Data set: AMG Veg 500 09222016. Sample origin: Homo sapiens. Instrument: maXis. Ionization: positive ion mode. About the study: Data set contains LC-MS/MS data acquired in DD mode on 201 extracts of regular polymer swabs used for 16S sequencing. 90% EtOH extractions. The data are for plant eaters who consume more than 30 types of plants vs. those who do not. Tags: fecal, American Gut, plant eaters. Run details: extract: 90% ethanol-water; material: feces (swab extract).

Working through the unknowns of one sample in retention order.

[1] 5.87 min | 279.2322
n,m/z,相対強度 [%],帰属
1,79.053,3,C6H7+
2,81.069,75,C6H9+ (loss of C12H22O2)
3,83.086,4,C6H11+ (loss of C12H20O2)
4,95.084,60,
5,96.088,5,
6,97.061,3,
7,97.095,6,
8,102.057,4,
9,105.073,5,
10,107.085,4,C8H11+ (loss of C10H20O2)
11,109.102,15,C8H13+ (loss of C10H18O2)
12,110.104,5,
13,111.114,9,
14,123.116,25,C9H15+ (loss of C9H16O2)
15,124.125,4,
16,135.119,9,
17,137.133,8,
18,141.084,5,
19,143.105,3,
20,147.114,5,
21,151.061,4,
22,151.152,9,
23,155.107,4,
24,161.133,4,
25,163.152,7,
26,173.108,4,
27,177.123,6,
28,187.147,4,
29,189.164,4,
30,195.141,9,
31,203.180,4,
32,237.188,4,
33,238.184,5,
34,261.221,4,C18H29O+ (loss of H2O)
35,268.000,3,
36,279.231,100,precursor
Call: Ion formula C18H31O2+; adduct and structure open. A better scan would help confirm this.

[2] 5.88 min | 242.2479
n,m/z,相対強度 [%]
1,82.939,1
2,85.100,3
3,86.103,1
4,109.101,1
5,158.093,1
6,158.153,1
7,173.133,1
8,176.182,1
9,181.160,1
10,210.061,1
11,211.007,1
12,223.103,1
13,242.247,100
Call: Tentative composition C15H32NO+.

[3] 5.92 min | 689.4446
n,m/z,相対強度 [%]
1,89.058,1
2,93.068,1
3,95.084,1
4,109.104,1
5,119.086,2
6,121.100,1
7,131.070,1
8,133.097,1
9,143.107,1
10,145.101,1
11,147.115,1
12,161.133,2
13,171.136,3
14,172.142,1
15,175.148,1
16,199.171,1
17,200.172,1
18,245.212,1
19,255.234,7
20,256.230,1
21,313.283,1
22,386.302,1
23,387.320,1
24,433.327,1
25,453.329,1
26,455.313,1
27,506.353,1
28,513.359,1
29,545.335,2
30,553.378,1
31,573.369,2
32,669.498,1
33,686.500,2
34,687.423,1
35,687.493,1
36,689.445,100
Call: Ion formula C34H66NaO12+; adduct and structure open. A better scan would help confirm this.

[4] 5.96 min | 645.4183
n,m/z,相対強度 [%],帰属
1,89.059,1,C4H9O2+
2,133.085,1,C6H13O3+
3,171.137,2,C10H19O2+
4,172.140,1,
5,177.112,1,C8H17O4+
6,255.231,3,C16H31O2+
7,501.298,1,
8,642.473,1,
9,643.395,1,
10,643.482,1,
11,645.418,100,precursor
Call: [M+Na]+ of C32H62O11; a weak lead is CCCCCCCC(=O)OCCOCCOCCOCCOCCOCCOCCOCCOC(=O)CCCCCCC or something close to it.
Structure candidates for C32H62O11 [M+Na]+, most likely first: CCCCCCCC(=O)OCCOCCOCCOCCOCCOCCOCCOCCOC(=O)CCCCCCC: 0.30; CCCCC(CC)C(=O)OCCOCCOCCOCCOCCOCCOCCOCCOC(=O)C(CC)CCCC: 0.25; CCCCCCCC(=O)OCCOCCOCCOCCOCCOCCOCCOCCOC(=O)C(CC)CCCC: 0.07; something else: 0.38

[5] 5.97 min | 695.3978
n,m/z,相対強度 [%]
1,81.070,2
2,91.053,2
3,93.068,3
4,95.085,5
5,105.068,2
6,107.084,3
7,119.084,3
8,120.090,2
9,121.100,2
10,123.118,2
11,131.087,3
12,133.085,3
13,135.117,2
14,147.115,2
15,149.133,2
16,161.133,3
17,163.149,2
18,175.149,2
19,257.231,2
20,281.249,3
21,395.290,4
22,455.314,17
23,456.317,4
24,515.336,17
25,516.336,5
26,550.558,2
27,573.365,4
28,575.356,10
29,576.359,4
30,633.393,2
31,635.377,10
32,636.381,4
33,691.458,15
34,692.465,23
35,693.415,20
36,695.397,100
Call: Fragments with one fitting formula: 149.133 C11H17+, 135.117 C10H15+, 121.100 C9H13+, 119.084 C9H11+, 95.085 C7H11+, 81.070 C6H9+. No confident formula. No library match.

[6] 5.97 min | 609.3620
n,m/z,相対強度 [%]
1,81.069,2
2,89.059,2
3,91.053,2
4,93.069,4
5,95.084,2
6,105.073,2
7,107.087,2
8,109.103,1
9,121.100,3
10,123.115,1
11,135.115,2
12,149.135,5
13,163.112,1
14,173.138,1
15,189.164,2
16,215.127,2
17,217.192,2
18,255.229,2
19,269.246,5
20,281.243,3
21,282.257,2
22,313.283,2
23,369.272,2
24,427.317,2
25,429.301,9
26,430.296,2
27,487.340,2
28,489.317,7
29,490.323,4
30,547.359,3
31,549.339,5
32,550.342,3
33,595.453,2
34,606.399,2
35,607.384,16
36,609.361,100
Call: Mass differences fit C2H4O2 to 549.339. Fragments with one fitting formula: 173.138 C7H17N4O+, 121.100 C9H13+, 93.069 C7H9+, 91.053 C7H7+, 89.059 C4H9O2+, 81.069 C6H9+. No confident formula. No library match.

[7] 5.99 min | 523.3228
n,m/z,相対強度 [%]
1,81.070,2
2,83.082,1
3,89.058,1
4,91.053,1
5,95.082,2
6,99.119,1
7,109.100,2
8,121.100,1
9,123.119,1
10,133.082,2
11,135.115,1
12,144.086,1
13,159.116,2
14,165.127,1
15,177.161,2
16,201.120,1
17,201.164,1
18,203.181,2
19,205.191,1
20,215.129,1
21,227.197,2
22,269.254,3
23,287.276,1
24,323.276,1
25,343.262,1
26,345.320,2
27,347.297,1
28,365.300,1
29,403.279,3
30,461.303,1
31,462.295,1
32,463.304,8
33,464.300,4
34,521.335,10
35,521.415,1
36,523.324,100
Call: Tentative composition C27H48NaO8+. A better scan would help confirm this.

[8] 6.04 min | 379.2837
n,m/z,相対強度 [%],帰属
1,79.054,7,C6H7+
2,81.032,30,
3,81.070,18,C6H9+
4,87.044,9,C4H7O2+
5,91.056,10,
6,93.069,12,C7H9+
7,95.047,42,
8,95.083,18,
9,96.058,7,
10,103.037,10,
11,107.047,7,
12,107.085,10,C8H11+
13,108.091,9,
14,109.101,30,C8H13+
15,113.059,100,C6H9O2+
16,119.085,26,C9H11+
17,121.063,11,C8H9O+
18,121.101,16,C9H13+
19,135.116,11,C10H15+
20,137.132,8,C10H17+
21,139.075,9,C8H11O2+
22,149.130,11,
23,157.099,7,
24,171.118,7,
25,189.130,12,
26,195.125,8,
27,201.163,9,C15H21+ (loss of C8H18O4)
28,219.206,20,
29,223.169,17,C14H23O2+ (loss of C9H16O2)
30,227.201,21,
31,228.208,8,
32,245.228,9,
33,301.251,27,C21H33O+ (loss of C2H6O3)
34,302.256,7,
35,319.261,23,C21H35O2+ (loss of C2H4O2)
36,379.279,16,precursor
Call: Ion C23H39O4+, likely [M+H]+ of C23H38O4; structure open.
Structure candidates for C23H38O4 [M+H]+, most likely first: Persenone A, CCCCCC=CCC=CCCCCCC=CC(=O)CC(O)COC(C)=O: 0.51; something else: 0.49

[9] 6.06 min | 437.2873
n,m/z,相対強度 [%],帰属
1,81.067,2,
2,83.049,1,C5H7O+
3,86.096,1,
4,89.058,2,
5,95.082,5,
6,98.982,3,
7,105.066,1,
8,107.086,2,C8H11+
9,108.044,1,
10,109.099,1,
11,110.064,1,
12,123.117,4,
13,133.098,3,
14,137.146,2,
15,149.133,3,C11H17+
16,156.070,1,
17,161.133,5,
18,173.133,2,
19,189.159,2,
20,191.188,3,
21,194.156,1,
22,199.147,1,C15H19+
23,199.169,1,C12H23O2+
24,203.180,2,
25,204.186,1,
26,227.200,2,C14H27O2+
27,235.175,1,
28,249.185,1,
29,276.014,1,
30,282.126,1,
31,290.106,1,
32,317.241,3,
33,317.289,1,
34,377.263,20,C21H38NaO4+ (loss of C2H4O2)
35,378.265,4,
36,437.287,100,precursor
Call: Tentative composition C23H42NaO6+.

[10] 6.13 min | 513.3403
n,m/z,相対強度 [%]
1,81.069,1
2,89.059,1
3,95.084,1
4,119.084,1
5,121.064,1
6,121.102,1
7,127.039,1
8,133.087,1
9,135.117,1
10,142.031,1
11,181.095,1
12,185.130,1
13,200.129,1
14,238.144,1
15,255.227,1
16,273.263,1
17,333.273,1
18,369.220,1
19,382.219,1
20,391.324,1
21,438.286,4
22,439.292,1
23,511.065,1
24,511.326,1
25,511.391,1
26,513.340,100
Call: Tentative composition C28H49O8+. A better scan would help confirm this.

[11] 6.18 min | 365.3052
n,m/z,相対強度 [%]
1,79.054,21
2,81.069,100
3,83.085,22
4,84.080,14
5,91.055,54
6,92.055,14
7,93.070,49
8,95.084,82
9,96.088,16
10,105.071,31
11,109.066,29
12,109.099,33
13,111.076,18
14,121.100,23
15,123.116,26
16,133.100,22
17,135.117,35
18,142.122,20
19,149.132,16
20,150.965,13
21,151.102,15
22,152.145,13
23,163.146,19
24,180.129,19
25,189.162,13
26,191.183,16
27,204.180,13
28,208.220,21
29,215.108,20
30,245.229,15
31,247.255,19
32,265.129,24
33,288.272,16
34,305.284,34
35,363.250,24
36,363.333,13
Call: Mass differences fit C2H4O2 to 305.284. Fragments with one fitting formula: 149.132 C11H17+, 142.122 C8H16NO+, 135.117 C10H15+, 133.100 C10H13+, 123.116 C9H15+, 121.100 C9H13+, 93.070 C7H9+, 84.080 C5H10N+, 83.085 C6H11+, 81.069 C6H9+, 79.054 C6H7+. No confident formula. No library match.

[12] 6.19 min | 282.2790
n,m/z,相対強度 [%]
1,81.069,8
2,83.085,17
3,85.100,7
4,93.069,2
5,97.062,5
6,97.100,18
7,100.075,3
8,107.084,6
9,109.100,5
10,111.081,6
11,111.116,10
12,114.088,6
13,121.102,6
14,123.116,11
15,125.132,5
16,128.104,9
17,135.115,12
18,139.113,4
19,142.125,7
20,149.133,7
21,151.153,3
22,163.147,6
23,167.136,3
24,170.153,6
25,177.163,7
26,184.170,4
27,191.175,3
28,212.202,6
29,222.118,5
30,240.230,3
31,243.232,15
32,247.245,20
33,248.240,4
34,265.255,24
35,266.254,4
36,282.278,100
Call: Ion formula C18H36NO+; adduct and structure open.

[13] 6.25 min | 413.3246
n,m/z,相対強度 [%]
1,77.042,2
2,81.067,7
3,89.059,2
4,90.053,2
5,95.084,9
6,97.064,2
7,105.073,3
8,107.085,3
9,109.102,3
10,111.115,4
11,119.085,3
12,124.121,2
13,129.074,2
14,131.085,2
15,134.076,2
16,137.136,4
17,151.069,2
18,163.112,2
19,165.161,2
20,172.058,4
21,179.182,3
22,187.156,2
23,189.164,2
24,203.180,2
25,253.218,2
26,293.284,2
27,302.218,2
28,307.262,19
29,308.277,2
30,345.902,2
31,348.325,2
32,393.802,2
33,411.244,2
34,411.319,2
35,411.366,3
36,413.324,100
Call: Fragments with one fitting formula: 131.085 C10H11+, 119.085 C9H11+, 107.085 C8H11+, 89.059 C4H9O2+. No confident formula. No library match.

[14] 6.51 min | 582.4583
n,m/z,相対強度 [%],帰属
1,89.059,4,
2,133.085,5,C6H13O3+
3,177.111,2,
4,283.263,100,C18H35O2+
5,284.267,16,
6,565.431,6,C30H61O9+ (loss of NH3)
7,582.457,3,precursor
Call: Likely CCCCCCCCCCCCCCCC(=O)OCCOCCOCCOCCOCCOCCOCCO or a close isomer (C30H60O9, [M+NH4]+).
Structure candidates for C30H60O9 [M+NH4]+, most likely first: CCCCCCCCCCCCCCCC(=O)OCCOCCOCCOCCOCCOCCOCCO: 0.75; something else: 0.25

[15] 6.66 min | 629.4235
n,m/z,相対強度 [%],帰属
1,89.059,1,C4H9O2+
2,133.084,1,C6H13O3+
3,171.135,1,
4,177.114,1,
5,199.168,1,C12H23O2+
6,200.170,1,
7,283.263,7,C18H35O2+
8,284.265,2,
9,387.325,1,
10,485.309,1,
11,609.457,1,
12,626.477,1,
13,627.409,4,
14,629.423,100,precursor
Call: Tentative composition C32H62NaO10+. A better scan would help confirm this.
Structure candidates for C32H62O10 [M+Na]+, most likely first: polysorbate 60, CCCCCCCCCCCCCCCCCC(=O)OCCOCC(OCCO)C1OCC(OCCO)C1OCCO: 0.25; something else: 0.75

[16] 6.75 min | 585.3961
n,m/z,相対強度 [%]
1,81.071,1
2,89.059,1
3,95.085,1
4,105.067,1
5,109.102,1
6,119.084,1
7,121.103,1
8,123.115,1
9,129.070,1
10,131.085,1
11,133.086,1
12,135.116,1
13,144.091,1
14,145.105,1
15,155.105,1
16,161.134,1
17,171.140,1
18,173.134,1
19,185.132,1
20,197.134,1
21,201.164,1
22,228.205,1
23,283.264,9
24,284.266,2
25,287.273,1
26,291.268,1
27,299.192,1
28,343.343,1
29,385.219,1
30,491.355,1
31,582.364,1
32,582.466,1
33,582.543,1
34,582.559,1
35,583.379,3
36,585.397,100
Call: Ion formula C30H58NaO9+; adduct and structure open. A better scan would help confirm this.
